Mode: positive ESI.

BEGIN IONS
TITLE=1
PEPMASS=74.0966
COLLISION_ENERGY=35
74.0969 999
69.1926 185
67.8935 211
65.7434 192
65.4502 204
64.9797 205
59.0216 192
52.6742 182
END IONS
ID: Ion formula probably C4H12N+. Much of the strong signal is not assigned to this ion. Observed at 563 s.

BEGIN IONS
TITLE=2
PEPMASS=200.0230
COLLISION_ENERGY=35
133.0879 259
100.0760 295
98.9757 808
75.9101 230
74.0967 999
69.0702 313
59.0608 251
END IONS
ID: Likely inorganic or metal-containing ion. This scan alone may not settle the call. (p = 0.78). Observed at 563 s.

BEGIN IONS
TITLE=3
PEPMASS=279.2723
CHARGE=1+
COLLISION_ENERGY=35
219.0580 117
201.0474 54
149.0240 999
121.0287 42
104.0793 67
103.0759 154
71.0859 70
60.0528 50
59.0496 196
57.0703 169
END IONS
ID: Composition C15H36NO3+; not identified further. What was isolated is the M+1 isotope of that ion. The spectrum may be mixed. Observed at 561 s.

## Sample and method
Organism or sample type: Vibrio cholerae
Acquired on: Thermo Fusion Orbitrap
Sample: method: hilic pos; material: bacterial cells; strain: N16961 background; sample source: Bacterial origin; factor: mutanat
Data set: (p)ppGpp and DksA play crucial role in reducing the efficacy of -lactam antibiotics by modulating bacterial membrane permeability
